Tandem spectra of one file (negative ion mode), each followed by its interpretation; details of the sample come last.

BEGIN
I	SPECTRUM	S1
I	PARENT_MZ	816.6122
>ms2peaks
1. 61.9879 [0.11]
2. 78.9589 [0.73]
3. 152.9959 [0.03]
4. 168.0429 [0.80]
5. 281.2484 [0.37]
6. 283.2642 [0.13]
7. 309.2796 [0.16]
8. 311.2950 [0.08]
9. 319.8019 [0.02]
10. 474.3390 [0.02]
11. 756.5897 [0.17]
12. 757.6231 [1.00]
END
Ion formula probably C45H87NO9P-. Likely class: Glycerophospholipids. Confidence 0.70. Eluted at 20.3 min. Collision energy 30.
Peaks: m/z 78.9589 O3P-; m/z 168.0429 C4H11NO4P-; m/z 281.2484 C18H33O2-; m/z 283.2642 C18H35O2-; m/z 309.2796 C20H37O2-; m/z 311.2950 C20H39O2-; m/z 756.5897 C43H83NO7P- (loss of C2H4O2)

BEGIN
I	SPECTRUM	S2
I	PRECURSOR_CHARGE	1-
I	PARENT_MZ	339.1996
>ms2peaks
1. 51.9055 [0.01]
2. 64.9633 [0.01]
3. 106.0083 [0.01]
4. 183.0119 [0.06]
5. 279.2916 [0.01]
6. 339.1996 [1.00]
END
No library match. Ranked ion formulas (unconfirmed): C19H31O3S- (40% of fragment height). Eluted at 20.4 min. Collision energy 30.

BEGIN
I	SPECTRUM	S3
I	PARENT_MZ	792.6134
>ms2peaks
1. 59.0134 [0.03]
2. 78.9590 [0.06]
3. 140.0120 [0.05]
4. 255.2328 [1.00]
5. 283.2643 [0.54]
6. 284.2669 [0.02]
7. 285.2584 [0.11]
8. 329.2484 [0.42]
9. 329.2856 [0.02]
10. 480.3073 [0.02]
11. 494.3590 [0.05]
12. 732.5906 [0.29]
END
A weak lead: PC O-34:0, C42H86NO7P, [M+HCOO]-. Confidence 0.55. The spectrum may be mixed. Eluted at 20.4 min. Collision energy 30.
Peaks: m/z 78.9590 O3P-; m/z 140.0120 C2H7NO4P-; m/z 255.2328 C16H31O2-; m/z 283.2643 C18H35O2-; m/z 285.2584 C21H33-; m/z 329.2484 C22H33O2-; m/z 732.5906 C41H83NO7P- (loss of C2H4O2)

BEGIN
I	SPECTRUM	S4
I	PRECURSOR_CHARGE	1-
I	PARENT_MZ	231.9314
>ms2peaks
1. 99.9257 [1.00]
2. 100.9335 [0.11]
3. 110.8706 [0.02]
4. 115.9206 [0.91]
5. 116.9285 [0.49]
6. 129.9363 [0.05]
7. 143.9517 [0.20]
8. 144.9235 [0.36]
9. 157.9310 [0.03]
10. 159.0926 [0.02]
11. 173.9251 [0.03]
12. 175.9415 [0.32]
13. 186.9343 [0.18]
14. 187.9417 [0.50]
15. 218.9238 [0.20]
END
Reads as inorganic or metal-containing ion. Confidence 0.80. Eluted at 20.4 min. Collision energy 30.

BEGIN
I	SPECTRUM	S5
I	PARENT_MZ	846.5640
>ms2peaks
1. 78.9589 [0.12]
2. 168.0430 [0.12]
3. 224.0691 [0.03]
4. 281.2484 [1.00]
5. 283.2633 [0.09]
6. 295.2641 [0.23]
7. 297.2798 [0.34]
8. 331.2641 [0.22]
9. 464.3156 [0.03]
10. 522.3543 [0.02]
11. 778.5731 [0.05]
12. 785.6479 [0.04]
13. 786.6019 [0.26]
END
Likely the lipid PE O-40:5 (C45H82NO7P, [M-H+HCOONa]-). Another ion of the same compound would help confirm this. Confidence 0.88. The spectrum may be mixed. Eluted at 20.4 min. Collision energy 30.
Peaks: m/z 78.9589 O3P-; m/z 281.2484 C18H33O2-; m/z 283.2633 C18H35O2-; m/z 295.2641 C19H35O2-; m/z 297.2798 C19H37O2-; m/z 331.2641 C22H35O2-

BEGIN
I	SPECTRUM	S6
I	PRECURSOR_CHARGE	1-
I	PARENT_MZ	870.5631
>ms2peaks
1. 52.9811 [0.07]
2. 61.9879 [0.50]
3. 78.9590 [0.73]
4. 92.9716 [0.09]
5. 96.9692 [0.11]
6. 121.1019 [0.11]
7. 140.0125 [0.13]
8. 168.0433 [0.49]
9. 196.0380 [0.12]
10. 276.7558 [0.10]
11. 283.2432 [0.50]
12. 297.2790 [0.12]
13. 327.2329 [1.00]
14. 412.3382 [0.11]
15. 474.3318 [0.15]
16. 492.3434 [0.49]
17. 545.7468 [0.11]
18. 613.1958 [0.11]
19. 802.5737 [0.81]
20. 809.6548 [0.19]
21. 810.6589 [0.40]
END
Ion formula probably C48H82NNaO9P-. Another ion of the same compound would help confirm this. Confidence 0.61. Eluted at 20.4 min. Collision energy 30.
Peaks: m/z 78.9590 O3P-; m/z 96.9692 H2O4P-; m/z 121.1019 C9H13-; m/z 283.2432 C21H31-; m/z 297.2790 C19H37O2-; m/z 327.2329 C22H31O2-; m/z 474.3318 C23H50NNaO5P-; m/z 492.3434 C23H52NNaO6P-

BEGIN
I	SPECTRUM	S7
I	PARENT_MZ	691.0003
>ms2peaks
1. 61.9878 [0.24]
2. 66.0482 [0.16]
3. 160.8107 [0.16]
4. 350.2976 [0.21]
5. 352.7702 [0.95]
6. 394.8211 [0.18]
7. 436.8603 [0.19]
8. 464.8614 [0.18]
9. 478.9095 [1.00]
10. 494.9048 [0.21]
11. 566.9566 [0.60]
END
Reads as inorganic or metal-containing ion. Confidence 0.80. Eluted at 20.4 min. Collision energy 30.

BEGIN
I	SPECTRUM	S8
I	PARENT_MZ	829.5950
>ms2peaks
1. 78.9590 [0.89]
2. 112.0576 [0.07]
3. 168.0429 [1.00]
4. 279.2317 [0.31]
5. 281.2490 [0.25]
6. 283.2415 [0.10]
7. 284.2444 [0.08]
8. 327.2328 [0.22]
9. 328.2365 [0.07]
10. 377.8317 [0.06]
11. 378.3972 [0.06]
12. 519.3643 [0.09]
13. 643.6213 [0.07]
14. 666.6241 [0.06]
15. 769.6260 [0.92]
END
A weak lead: PE O-44:8, C49H84NO7P, [M-H]-. The selected precursor is its M+1 isotope peak. Confidence 0.53. The spectrum may be mixed. Eluted at 20.4 min. Collision energy 30.

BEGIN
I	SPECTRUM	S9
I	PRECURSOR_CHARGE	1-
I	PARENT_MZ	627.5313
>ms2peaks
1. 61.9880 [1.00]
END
Ion formula probably C36H71N2O6-. Another ion of the same compound would help confirm this. Confidence 0.89. Eluted at 20.4 min. Collision energy 30.

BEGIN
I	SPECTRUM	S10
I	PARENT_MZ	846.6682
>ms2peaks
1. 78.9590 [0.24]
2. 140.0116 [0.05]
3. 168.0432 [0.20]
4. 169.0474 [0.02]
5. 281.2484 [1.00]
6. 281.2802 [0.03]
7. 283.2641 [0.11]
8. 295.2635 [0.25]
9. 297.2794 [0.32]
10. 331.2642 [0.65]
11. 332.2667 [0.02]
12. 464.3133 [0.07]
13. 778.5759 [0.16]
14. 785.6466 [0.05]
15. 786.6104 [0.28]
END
A weak lead: HexCer 39:0;O3, C45H89NO9, [M+CH3COO]-. Confidence 0.59. The spectrum may be mixed. Eluted at 20.4 min. Collision energy 30.
Peaks: m/z 168.0432 C8H8O4-•; m/z 281.2484 C18H33O2-; m/z 283.2641 C18H35O2-; m/z 295.2635 C19H35O2-; m/z 297.2794 C19H37O2-; m/z 331.2642 C22H35O2-; m/z 786.6104 C44H84NO10- (loss of C3H8O)

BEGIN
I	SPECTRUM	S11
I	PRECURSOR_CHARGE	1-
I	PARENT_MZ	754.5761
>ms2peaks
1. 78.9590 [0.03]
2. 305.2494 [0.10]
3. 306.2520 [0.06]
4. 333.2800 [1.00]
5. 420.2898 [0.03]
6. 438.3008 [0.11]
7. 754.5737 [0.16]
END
A weak lead: PE O-38:3, C43H82NO7P, [M-H]-. Confidence 0.56. Eluted at 20.5 min. Collision energy 30.
Peaks: m/z 305.2494 C20H33O2-; m/z 333.2800 C22H37O2-; m/z 754.5737 precursor

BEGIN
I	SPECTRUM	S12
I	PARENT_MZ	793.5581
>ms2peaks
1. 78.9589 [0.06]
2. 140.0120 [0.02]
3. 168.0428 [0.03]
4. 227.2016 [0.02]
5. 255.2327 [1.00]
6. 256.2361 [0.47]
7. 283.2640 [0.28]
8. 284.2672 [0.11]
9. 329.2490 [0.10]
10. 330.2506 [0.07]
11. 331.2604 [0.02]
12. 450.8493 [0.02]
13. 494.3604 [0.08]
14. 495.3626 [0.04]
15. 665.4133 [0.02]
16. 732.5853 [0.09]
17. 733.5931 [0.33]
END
Likely the lipid PE 40:5 (C45H80NO8P, [M-H]-). The selected precursor is its M+1 isotope peak. Confidence 0.86. The spectrum may be mixed. Eluted at 20.5 min. Collision energy 30.

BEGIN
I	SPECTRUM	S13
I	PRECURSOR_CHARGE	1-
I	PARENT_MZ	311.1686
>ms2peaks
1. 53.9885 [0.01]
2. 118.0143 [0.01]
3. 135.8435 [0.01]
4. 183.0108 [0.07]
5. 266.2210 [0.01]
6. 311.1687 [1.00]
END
Ion formula probably C17H27O3S-. This scan alone may not settle the call. Eluted at 20.5 min. Collision energy 30.

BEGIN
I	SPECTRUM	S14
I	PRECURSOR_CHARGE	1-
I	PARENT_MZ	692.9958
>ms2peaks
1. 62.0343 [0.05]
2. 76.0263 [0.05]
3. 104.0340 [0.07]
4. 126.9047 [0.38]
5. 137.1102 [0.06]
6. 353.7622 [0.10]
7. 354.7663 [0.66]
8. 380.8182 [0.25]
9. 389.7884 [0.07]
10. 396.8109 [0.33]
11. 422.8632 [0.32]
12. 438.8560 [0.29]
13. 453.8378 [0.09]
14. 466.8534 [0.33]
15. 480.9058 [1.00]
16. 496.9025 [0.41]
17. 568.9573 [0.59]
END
Reads as inorganic or metal-containing ion. Confidence 0.80. Eluted at 20.5 min. Collision energy 30.

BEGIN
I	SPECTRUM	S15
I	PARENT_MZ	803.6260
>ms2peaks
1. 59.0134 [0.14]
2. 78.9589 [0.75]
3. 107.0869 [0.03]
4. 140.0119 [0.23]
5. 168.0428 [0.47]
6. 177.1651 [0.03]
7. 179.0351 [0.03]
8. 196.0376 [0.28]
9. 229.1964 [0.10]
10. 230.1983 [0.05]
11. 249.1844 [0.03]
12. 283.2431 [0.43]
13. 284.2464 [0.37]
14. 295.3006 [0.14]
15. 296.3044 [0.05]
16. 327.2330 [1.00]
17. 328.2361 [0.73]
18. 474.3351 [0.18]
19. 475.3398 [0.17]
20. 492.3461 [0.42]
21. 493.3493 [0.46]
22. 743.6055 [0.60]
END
Ion formula probably C44H88N2O8P-. This scan alone may not settle the call. Confidence 0.87. The spectrum may be mixed. Eluted at 20.5 min. Collision energy 30.
Peaks: m/z 59.0134 C2H3O2-; m/z 78.9589 O3P-; m/z 140.0119 C2H7NO4P-; m/z 168.0428 C4H11NO4P-; m/z 196.0376 C5H11NO5P-; m/z 229.1964 C17H25-; m/z 283.2431 C21H31-; m/z 295.3006 C20H39O-; m/z 327.2330 C22H31O2-; m/z 474.3351 C25H49NO5P-; m/z 492.3461 C25H51NO6P-; m/z 743.6055 C42H84N2O6P- (loss of C2H4O2)

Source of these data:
Acquired on: Thermo Q Exactive Orbitrap
Study design: Heart lipidomics of wild type and CHCHD10 S55L heterozygous knock-in mice fed a control or high fat diet from in utero until 75 days. The study tests how high fat diet alters the heart lipid profile in mutant versus wild type mice.
Preparation in this study: Heart tissue (15 mg) extracted with 90% isopropanol, dried, reconstituted in acetonitrile/isopropanol/water with Splash Lipidomix standards. C18 reversed-phase UHPLC, Q Exactive Orbitrap, data-dependent MS/MS, positive and negative mode in separate runs.
Run details: method: negative mode; run type: pooled QC; sample source: Heart; chromatography: Reversed phase; Imtakt Cadenza CD-C18 (150 x 2.1mm, 3um)
Study: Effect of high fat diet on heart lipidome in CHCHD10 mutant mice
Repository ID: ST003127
